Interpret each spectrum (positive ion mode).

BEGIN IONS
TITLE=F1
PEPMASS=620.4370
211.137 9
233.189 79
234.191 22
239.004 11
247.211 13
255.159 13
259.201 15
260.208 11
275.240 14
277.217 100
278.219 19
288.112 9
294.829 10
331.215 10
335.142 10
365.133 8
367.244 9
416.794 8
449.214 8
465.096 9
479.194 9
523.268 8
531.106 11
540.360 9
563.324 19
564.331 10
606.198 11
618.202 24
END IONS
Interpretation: Best ion formula, uncertain: C32H62NO10+. Elutes at 405 s.
Peak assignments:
m/z 233.189 C16H25O+
m/z 239.004 C6H7O10+
m/z 255.159 C14H23O4+
m/z 277.217 C18H29O2+
m/z 331.215 C20H29NO3+•
Ranked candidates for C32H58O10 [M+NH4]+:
CCCCCCCCc1ccc(OCCOCCOCCOCCOCCOCCOCCOCCOCCO)cc1 0.09
Igepal CA, CC(C)(C)CC(C)(C)c1ccc(OCCOCCOCCOCCOCCOCCOCCOCCOCCO)cc1 0.05
CC(C)CCCCCc1ccc(OCCOCCOCCOCCOCCOCCOCCOCCOCCO)cc1 0.04
not listed 0.82

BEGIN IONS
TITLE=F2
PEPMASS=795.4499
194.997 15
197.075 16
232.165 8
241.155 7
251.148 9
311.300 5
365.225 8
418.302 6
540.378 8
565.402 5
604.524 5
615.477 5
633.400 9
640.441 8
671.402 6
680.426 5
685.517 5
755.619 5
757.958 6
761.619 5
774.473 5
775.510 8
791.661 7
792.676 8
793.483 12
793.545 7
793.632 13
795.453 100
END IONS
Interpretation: Losses from the precursor: C6H10O5 to 633.400. No confident formula. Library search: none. Elutes at 690 s.

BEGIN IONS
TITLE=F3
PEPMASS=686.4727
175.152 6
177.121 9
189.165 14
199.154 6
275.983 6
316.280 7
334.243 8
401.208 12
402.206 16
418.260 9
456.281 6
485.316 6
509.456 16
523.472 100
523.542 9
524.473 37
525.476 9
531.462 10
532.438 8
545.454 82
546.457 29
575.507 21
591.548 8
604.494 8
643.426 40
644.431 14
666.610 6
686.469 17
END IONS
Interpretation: A weak lead: PE 30:0, C35H70NO8P, [M+Na]+. Elutes at 623 s.
Peak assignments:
m/z 523.472 C33H63O4+
m/z 545.454 C33H62NaO4+
m/z 686.469 C35H70NNaO8P+ (precursor)

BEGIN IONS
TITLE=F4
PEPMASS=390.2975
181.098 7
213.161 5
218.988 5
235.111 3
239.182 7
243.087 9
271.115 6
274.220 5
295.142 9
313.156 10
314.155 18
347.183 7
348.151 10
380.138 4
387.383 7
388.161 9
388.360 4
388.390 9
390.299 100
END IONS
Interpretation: Best ion formula, uncertain: C22H41NNaO3+. Another ion of the same compound would help confirm this. Elutes at 502 s.

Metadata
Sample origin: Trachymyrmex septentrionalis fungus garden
MS platform: maXis
Extract: dichloromethane/methanol
Material: fungus garden
Method: C18 reversed phase, ESI, maXis Q-TOF
Dataset: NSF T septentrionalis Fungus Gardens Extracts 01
